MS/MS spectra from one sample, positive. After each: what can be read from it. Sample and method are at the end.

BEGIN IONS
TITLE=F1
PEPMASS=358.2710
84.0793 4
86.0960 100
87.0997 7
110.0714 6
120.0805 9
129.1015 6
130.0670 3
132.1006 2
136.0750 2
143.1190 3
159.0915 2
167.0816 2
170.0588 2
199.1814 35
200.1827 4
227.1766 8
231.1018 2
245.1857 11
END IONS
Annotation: C18H36N3O4+; most likely C18H35N3O4 as [M+H]+. No structure assigned. It comes off at 4.2 min.
Fragment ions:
- 245.1857 C12H25N2O3+
- 227.1766 C12H23N2O2+
- 199.1814 C11H23N2O+
- 110.0714 C5H8N3+
- 86.0960 C5H12N+
Candidates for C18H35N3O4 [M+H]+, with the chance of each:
- Leu-leu-leu, CC(C)CC(N)C(=O)NC(CC(C)C)C(=O)NC(CC(C)C)C(=O)O, p=15%
- Ile-Ile-Ile, CCC(C)C(N)C(=O)NC(C(=O)NC(C(=O)O)C(C)CC)C(C)CC, p=4%
- not listed, p=81%

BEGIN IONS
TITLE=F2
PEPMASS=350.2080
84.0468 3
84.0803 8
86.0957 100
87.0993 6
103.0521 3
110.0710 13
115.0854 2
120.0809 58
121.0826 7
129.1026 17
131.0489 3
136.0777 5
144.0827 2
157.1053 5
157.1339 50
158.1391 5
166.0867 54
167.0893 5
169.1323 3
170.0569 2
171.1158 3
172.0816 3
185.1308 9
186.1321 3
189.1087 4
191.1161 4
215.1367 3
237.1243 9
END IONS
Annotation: Likely Ile-Ala-Phe, CCC(C)C(N)C(=O)NC(C)C(=O)NC(Cc1ccccc1)C(=O)O or a close isomer (C18H27N3O4, [M+H]+). It comes off at 4.1 min.
Fragment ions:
- 237.1243 C12H17N2O3+
- 166.0867 C9H12NO2+
- 157.1339 C8H17N2O+
- 110.0710 C5H8N3+
- 86.0957 C5H12N+
- 84.0803 C5H10N+
Candidates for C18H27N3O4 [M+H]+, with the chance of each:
- Ile-Ala-Phe, CCC(C)C(N)C(=O)NC(C)C(=O)NC(Cc1ccccc1)C(=O)O, p=70%
- Leu-Ala-Phe, CC(C)CC(N)C(=O)NC(C)C(=O)NC(Cc1ccccc1)C(=O)O, p=6%
- not listed, p=24%

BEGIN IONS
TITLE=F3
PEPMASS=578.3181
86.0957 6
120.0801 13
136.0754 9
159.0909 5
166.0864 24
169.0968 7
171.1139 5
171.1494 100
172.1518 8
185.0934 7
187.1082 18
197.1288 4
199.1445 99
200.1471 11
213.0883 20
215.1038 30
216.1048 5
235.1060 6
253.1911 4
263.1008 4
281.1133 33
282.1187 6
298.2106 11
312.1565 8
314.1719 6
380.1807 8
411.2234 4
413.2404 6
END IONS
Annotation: Tentative composition C28H44N5O8+. This scan alone may not settle the call. It comes off at 4.2 min.
Fragment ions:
- 411.2234 C19H31N4O6+
- 380.1807 C18H26N3O6+
- 314.1719 C14H24N3O5+
- 298.2106 C15H28N3O3+
- 281.1133 C13H17N2O5+
- 215.1038 C9H15N2O4+
- 213.0883 C12H11N3O+•
- 199.1445 C10H19N2O2+
- 197.1288 C10H17N2O2+
- 187.1082 C8H15N2O3+
- 171.1494 C9H19N2O+
- 169.0968 C8H13N2O2+
- 166.0864 C9H12NO2+
- 159.0909 C10H11N2+
- 136.0754 C8H10NO+
- 86.0957 C5H12N+

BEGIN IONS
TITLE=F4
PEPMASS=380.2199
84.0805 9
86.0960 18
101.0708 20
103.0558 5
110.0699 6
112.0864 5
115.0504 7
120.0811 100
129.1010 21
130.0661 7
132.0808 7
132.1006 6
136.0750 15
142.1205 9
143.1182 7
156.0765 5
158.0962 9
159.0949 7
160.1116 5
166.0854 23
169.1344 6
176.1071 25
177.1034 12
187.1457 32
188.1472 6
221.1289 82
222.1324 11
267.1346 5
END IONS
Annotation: [M+H]+ of C19H29N3O5; a weak lead is Thr-Leu-Phe, CC(C)CC(NC(=O)C(N)C(C)O)C(=O)NC(Cc1ccccc1)C(=O)O or something close to it. It comes off at 4.1 min.
Fragment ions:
- 267.1346 C13H19N2O4+
- 221.1289 C12H17N2O2+
- 176.1071 C11H14NO+
- 169.1344 C9H17N2O+
- 166.0854 C9H12NO2+
- 160.1116 C11H14N+
- 158.0962 C11H12N+
- 156.0765 C6H10N3O2+
- 143.1182 C7H15N2O+
- 136.0750 C8H10NO+
- 132.0808 C9H10N+
- 115.0504 C4H7N2O2+
- 112.0864 C5H10N3+
- 101.0708 C4H9N2O+
- 86.0960 C5H12N+
- 84.0805 C5H10N+
Candidates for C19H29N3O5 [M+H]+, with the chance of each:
- Thr-Leu-Phe, CC(C)CC(NC(=O)C(N)C(C)O)C(=O)NC(Cc1ccccc1)C(=O)O, p=9%
- Thr-Phe-Leu, CC(C)CC(NC(=O)C(Cc1ccccc1)NC(=O)C(N)C(C)O)C(=O)O, p=6%
- Thr-Phe-Ile, CCC(C)C(NC(=O)C(Cc1ccccc1)NC(=O)C(N)C(C)O)C(=O)O, p=4%
- Thr-Ile-Phe, CCC(C)C(NC(=O)C(N)C(C)O)C(=O)NC(Cc1ccccc1)C(=O)O, p=4%
- not listed, p=77%

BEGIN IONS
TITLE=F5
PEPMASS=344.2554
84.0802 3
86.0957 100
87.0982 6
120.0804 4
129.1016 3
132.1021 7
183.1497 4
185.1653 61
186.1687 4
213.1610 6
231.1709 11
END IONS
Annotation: [M+H]+ of C17H33N3O4; a weak lead is Val-Leu-Ile, CCC(C)C(NC(=O)C(CC(C)C)NC(=O)C(N)C(C)C)C(=O)O or something close to it. It comes off at 4.1 min.
Fragment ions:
- 231.1709 C11H23N2O3+
- 185.1653 C10H21N2O+
- 132.1021 C6H14NO2+
- 86.0957 C5H12N+

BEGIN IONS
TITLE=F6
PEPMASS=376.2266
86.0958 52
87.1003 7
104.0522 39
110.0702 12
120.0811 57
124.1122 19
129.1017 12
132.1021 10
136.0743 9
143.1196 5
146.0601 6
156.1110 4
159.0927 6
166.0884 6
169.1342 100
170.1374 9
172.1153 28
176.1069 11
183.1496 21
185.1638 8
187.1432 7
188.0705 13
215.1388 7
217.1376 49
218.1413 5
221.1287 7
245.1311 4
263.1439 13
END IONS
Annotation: [M+H]+ of C17H33N3O4S; a weak lead is Met-Leu-Leu, CSCCC(N)C(=O)NC(CC(C)C)C(=O)NC(CC(C)C)C(=O)O or something close to it. It comes off at 4.1 min.
Fragment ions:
- 263.1439 C11H23N2O3S+
- 245.1311 C11H21N2O2S+
- 217.1376 C10H21N2OS+
- 215.1388 C10H19N2O3+
- 188.0705 C11H10NO2+
- 187.1432 C9H19N2O2+
- 185.1638 C10H21N2O+
- 183.1496 C10H19N2O+
- 176.1069 C11H14NO+
- 172.1153 C9H18NS+
- 169.1342 C9H17N2O+
- 166.0884 C6H16NO2S+
- 146.0601 C9H8NO+
- 132.1021 C6H14NO2+
- 124.1122 C8H14N+
- 110.0702 C5H8N3+
- 104.0522 C4H10NS+
- 86.0958 C5H12N+

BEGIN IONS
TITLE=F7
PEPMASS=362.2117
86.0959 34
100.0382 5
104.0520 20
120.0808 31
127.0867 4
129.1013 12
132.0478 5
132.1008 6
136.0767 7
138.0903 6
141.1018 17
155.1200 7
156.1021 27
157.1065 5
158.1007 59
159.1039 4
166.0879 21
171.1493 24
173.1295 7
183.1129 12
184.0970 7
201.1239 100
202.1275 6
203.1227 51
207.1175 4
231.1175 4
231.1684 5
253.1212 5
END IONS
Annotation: C16H32N3O4S+; most likely C16H31N3O4S as [M+H]+. No structure assigned. It comes off at 4.0 min.
Fragment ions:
- 253.1212 C9H21N2O4S+
- 201.1239 C9H17N2O3+
- 184.0970 C9H14NO3+
- 183.1129 C9H15N2O2+
- 171.1493 C9H19N2O+
- 158.1007 C8H16NS+
- 156.1021 C8H14NO2+
- 141.1018 C7H13N2O+
- 138.0903 C8H12NO+
- 132.1008 C6H14NO2+
- 132.0478 C5H10NOS+
- 127.0867 C6H11N2O+
- 104.0520 C4H10NS+
- 100.0382 C4H6NO2+
- 86.0959 C5H12N+

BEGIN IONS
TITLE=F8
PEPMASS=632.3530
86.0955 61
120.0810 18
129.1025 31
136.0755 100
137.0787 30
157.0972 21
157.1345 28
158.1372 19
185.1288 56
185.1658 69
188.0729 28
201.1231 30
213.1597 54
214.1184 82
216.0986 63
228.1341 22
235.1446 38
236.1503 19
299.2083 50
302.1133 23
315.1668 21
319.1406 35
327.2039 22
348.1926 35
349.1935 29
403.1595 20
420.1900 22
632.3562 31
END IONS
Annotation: Low-mass fragments fit 86.0955 C5H12N+. Possible markers: 86.0955 (leucine or isoleucine immonium). It comes off at 4.1 min.

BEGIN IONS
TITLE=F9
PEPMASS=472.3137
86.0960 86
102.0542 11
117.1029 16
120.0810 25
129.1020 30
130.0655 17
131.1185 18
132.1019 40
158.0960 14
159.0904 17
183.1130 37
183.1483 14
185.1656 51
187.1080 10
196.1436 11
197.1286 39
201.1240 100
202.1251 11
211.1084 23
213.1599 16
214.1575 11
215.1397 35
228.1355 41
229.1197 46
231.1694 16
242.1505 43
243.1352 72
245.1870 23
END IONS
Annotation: Tentative composition C22H42N5O6+. This scan alone may not settle the call. It comes off at 4.1 min.
Fragment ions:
- 245.1870 C12H25N2O3+
- 243.1352 C11H19N2O4+
- 242.1505 C11H20N3O3+
- 231.1694 C11H23N2O3+
- 229.1197 C13H15N3O+•
- 215.1397 C10H19N2O3+
- 214.1575 C15H20N+
- 213.1599 C11H21N2O2+
- 211.1084 C10H15N2O3+
- 201.1240 C9H17N2O3+
- 197.1286 C10H17N2O2+
- 196.1436 C10H18N3O+
- 187.1080 C8H15N2O3+
- 185.1656 C10H21N2O+
- 183.1483 C10H19N2O+
- 183.1130 C9H15N2O2+
- 158.0960 C11H12N+
- 132.1019 C6H14NO2+
- 131.1185 C6H15N2O+
- 130.0655 C9H8N+
- 117.1029 C5H13N2O+
- 102.0542 C4H8NO2+
- 86.0960 C5H12N+

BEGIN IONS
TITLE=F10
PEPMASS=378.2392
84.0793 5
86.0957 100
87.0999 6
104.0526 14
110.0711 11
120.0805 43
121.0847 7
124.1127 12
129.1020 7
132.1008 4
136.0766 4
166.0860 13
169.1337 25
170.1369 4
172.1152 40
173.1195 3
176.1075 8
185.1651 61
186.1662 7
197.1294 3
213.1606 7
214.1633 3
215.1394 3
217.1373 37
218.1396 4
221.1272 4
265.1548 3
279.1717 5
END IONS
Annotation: [M+H]+ of C20H31N3O4; a weak lead is Val-Leu-Phe, CC(C)CC(NC(=O)C(N)C(C)C)C(=O)NC(Cc1ccccc1)C(=O)O or something close to it. It comes off at 4.2 min.
Fragment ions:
- 279.1717 C15H23N2O3+ (loss of C5H9NO)
- 213.1606 C11H21N2O2+
- 185.1651 C10H21N2O+
- 176.1075 C11H14NO+
- 169.1337 C9H17N2O+
- 166.0860 C9H12NO2+
- 124.1127 C8H14N+
- 110.0711 C5H8N3+
- 86.0957 C5H12N+

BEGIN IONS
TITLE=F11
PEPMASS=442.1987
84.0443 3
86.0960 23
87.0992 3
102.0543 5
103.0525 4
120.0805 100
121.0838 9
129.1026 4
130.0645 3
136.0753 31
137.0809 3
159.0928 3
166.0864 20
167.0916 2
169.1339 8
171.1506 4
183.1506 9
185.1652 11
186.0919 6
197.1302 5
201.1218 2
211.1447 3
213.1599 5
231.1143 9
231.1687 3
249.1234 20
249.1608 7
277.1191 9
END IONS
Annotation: [M+H]+ of C23H27N3O6; a weak lead is Glu-Phe-Phe, NC(CCC(=O)O)C(=O)NC(Cc1ccccc1)C(=O)NC(Cc1ccccc1)C(=O)O or something close to it. This scan alone may not settle the call. It comes off at 4.3 min.
Fragment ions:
- 277.1191 C14H17N2O4+
- 249.1608 C14H21N2O2+
- 249.1234 C13H17N2O3+
- 213.1599 C11H21N2O2+
- 186.0919 C12H12NO+
- 185.1652 C10H21N2O+
- 169.1339 C9H17N2O+
- 166.0864 C9H12NO2+
- 136.0753 C8H10NO+
- 102.0543 C4H8NO2+
- 86.0960 C5H12N+
Candidates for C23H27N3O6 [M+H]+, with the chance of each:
- Glu-Phe-Phe, NC(CCC(=O)O)C(=O)NC(Cc1ccccc1)C(=O)NC(Cc1ccccc1)C(=O)O, p=8%
- Phe-Glu-Phe, NC(Cc1ccccc1)C(=O)NC(CCC(=O)O)C(=O)NC(Cc1ccccc1)C(=O)O, p=4%
- not listed, p=88%

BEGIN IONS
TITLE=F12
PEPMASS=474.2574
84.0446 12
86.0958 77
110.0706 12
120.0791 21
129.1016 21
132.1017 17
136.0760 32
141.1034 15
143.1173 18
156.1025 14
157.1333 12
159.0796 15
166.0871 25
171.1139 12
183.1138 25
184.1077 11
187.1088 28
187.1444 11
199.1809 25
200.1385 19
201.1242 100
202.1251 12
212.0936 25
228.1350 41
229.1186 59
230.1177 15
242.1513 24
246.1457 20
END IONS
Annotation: Tentative composition C20H36N5O8+. It comes off at 4.0 min.
Fragment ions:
- 230.1177 C14H16NO2+
- 229.1186 C10H17N2O4+
- 228.1350 C10H18N3O3+
- 212.0936 C11H10N5+
- 201.1242 C9H17N2O3+
- 200.1385 C9H18N3O2+
- 199.1809 C11H23N2O+
- 187.1444 C9H19N2O2+
- 184.1077 C8H14N3O2+
- 183.1138 C9H15N2O2+
- 166.0871 C9H12NO2+
- 159.0796 C11H11O+
- 157.1333 C8H17N2O+
- 156.1025 C8H14NO2+
- 143.1173 C7H15N2O+
- 136.0760 C8H10NO+
- 132.1017 C6H14NO2+
- 110.0706 C5H8N3+
- 86.0958 C5H12N+
- 84.0446 C4H6NO+

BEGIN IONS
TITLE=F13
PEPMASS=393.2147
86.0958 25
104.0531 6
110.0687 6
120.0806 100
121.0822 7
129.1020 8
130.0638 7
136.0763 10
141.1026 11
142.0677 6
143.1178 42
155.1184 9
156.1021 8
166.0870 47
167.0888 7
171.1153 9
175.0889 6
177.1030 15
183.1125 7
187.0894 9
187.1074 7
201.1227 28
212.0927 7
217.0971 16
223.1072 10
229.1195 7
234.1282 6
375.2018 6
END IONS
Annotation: C19H29N4O5+; most likely C19H28N4O5 as [M+H]+. No structure assigned. It comes off at 4.1 min.
Fragment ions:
- 375.2018 C19H27N4O4+ (loss of H2O)
- 234.1282 C17H16N+
- 229.1195 C10H17N2O4+
- 223.1072 C11H15N2O3+
- 217.0971 C12H13N2O2+
- 212.0927 C10H14NO4+
- 201.1227 C9H17N2O3+
- 187.1074 C8H15N2O3+
- 183.1125 C9H15N2O2+
- 177.1030 C10H13N2O+
- 166.0870 C9H12NO2+
- 156.1021 C8H14NO2+
- 155.1184 C8H15N2O+
- 143.1178 C7H15N2O+
- 141.1026 C7H13N2O+
- 136.0763 C8H10NO+
- 86.0958 C5H12N+

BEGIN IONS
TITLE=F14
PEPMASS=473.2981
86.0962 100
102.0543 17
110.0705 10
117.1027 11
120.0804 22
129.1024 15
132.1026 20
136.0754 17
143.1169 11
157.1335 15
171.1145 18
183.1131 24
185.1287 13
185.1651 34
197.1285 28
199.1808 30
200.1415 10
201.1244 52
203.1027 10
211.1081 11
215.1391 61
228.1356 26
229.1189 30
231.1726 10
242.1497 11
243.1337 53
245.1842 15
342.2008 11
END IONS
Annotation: C22H41N4O7+; most likely C22H40N4O7 as [M+H]+. No structure assigned. This scan alone may not settle the call. It comes off at 4.2 min.
Fragment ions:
- 342.2008 C16H28N3O5+
- 245.1842 C12H25N2O3+
- 243.1337 C11H19N2O4+
- 242.1497 C11H20N3O3+
- 229.1189 C10H17N2O4+
- 215.1391 C10H19N2O3+
- 211.1081 C10H15N2O3+
- 203.1027 C8H15N2O4+
- 201.1244 C9H17N2O3+
- 199.1808 C11H23N2O+
- 197.1285 C10H17N2O2+
- 185.1651 C10H21N2O+
- 185.1287 C9H17N2O2+
- 183.1131 C9H15N2O2+
- 157.1335 C8H17N2O+
- 143.1169 C7H15N2O+
- 136.0754 C8H10NO+
- 132.1026 C6H14NO2+
- 117.1027 C5H13N2O+
- 110.0705 C5H8N3+
- 102.0543 C4H8NO2+
- 86.0962 C5H12N+

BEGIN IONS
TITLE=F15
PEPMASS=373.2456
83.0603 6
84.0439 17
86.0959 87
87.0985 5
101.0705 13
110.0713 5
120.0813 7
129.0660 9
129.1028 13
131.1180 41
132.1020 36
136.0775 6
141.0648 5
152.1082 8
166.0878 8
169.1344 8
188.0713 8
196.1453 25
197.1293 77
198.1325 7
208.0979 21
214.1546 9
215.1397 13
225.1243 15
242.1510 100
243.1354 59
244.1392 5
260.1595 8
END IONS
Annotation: [M+H]+ of C17H32N4O5; a weak lead is Gln-Leu-Ile, CCC(C)C(NC(=O)C(CC(C)C)NC(=O)C(N)CCC(N)=O)C(=O)O or something close to it. It comes off at 3.9 min.
Fragment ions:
- 260.1595 C11H22N3O4+
- 243.1354 C14H17N3O+•
- 225.1243 C11H17N2O3+
- 215.1397 C10H19N2O3+
- 214.1546 C10H20N3O2+
- 197.1293 C10H17N2O2+
- 188.0713 C11H10NO2+
- 169.1344 C9H17N2O+
- 141.0648 C6H9N2O2+
- 132.1020 C6H14NO2+
- 131.1180 C6H15N2O+
- 129.0660 C5H9N2O2+
- 110.0713 C5H8N3+
- 101.0705 C4H9N2O+
- 86.0959 C5H12N+
- 84.0439 C4H6NO+
- 83.0603 C4H7N2+

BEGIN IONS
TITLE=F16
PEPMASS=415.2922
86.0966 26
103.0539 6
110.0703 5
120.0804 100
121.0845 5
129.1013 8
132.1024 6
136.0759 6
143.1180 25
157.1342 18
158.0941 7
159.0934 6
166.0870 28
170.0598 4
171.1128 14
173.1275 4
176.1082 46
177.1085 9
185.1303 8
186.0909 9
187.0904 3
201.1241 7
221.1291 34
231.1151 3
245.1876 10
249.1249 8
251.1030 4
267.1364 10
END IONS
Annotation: Tentative composition C20H39N4O5+. It comes off at 4.2 min.
Fragment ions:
- 221.1291 C12H17N2O2+
- 201.1241 C9H17N2O3+
- 186.0909 C12H12NO+
- 171.1128 C8H15N2O2+
- 170.0598 C11H8NO+
- 166.0870 C9H12NO2+
- 157.1342 C8H17N2O+
- 143.1180 C7H15N2O+
- 136.0759 C8H10NO+
- 132.1024 C6H14NO2+
- 110.0703 C5H8N3+
- 103.0539 C8H7+
- 86.0966 C5H12N+

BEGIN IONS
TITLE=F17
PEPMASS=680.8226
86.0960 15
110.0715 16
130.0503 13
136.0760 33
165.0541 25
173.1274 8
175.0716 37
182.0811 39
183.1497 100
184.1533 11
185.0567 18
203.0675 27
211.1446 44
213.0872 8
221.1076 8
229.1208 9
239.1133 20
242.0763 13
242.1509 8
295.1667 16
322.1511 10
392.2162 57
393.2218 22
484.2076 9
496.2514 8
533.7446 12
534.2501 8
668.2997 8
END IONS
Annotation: Low-mass fragments fit 136.0760 C8H10NO+, 130.0503 C5H8NO3+, 86.0960 C5H12N+. Possible markers: 136.0760 (tyrosine immonium), 86.0960 (leucine or isoleucine immonium). It comes off at 4.0 min.

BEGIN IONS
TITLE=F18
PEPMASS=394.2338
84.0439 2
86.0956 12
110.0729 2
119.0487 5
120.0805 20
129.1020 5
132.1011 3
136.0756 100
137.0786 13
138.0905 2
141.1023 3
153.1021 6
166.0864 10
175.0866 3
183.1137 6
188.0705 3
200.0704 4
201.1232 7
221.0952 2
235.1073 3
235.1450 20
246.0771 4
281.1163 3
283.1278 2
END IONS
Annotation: C20H32N3O5+; most likely C20H31N3O5 as [M+H]+. No structure assigned. It comes off at 4.0 min.
Fragment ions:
- 235.1450 C13H19N2O2+
- 201.1232 C9H17N2O3+
- 200.0704 C12H10NO2+
- 183.1137 C9H15N2O2+
- 166.0864 C9H12NO2+
- 153.1021 C8H13N2O+
- 136.0756 C8H10NO+
- 119.0487 C8H7O+
- 86.0956 C5H12N+
Candidates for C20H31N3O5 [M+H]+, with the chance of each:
- Tyr-Val-Ile, CCC(C)C(NC(=O)C(NC(=O)C(N)Cc1ccc(O)cc1)C(C)C)C(=O)O, p=8%
- Tyr-Val-Leu, CC(C)CC(NC(=O)C(NC(=O)C(N)Cc1ccc(O)cc1)C(C)C)C(=O)O, p=7%
- not listed, p=85%

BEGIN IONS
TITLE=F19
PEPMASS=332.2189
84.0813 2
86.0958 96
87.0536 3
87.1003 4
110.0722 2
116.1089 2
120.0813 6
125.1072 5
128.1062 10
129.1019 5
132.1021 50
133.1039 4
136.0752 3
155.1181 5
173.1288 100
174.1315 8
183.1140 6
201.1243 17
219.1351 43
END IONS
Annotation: [M+H]+ of C15H29N3O5; a weak lead is Leu-Ser-Ile, CCC(C)C(NC(=O)C(CO)NC(=O)C(N)CC(C)C)C(=O)O or something close to it. It comes off at 4.0 min.
Fragment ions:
- 219.1351 C9H19N2O4+
- 201.1243 C9H17N2O3+
- 173.1288 C8H17N2O2+
- 155.1181 C8H15N2O+
- 132.1021 C6H14NO2+
- 128.1062 C7H14NO+
- 125.1072 C7H13N2+
- 86.0958 C5H12N+
Candidates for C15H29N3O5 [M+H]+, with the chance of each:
- Ile-Ser-Ile, CCC(C)C(N)C(=O)NC(CO)C(=O)NC(C(=O)O)C(C)CC, p=11%
- Leu-Ser-Leu, CC(C)CC(N)C(=O)NC(CO)C(=O)NC(CC(C)C)C(=O)O, p=6%
- Ile-Ser-Leu, CCC(C)C(N)C(=O)NC(CO)C(=O)NC(CC(C)C)C(=O)O, p=4%
- Leu-Ser-Ile, CCC(C)C(NC(=O)C(CO)NC(=O)C(N)CC(C)C)C(=O)O, p=4%
- not listed, p=75%

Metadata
Species: Kyphosus vaigiensis
Mass spectrometer: maXis
Study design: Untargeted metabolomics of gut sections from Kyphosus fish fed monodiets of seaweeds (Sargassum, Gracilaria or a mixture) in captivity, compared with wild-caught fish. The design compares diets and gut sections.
Preparation in this study: Gut section extracts analysed by untargeted LC-MS/MS on a maXis qTOF instrument; extraction blanks included.
Sample: treatment: Gracilaria diet; setting: farmed; material: stomach
Title: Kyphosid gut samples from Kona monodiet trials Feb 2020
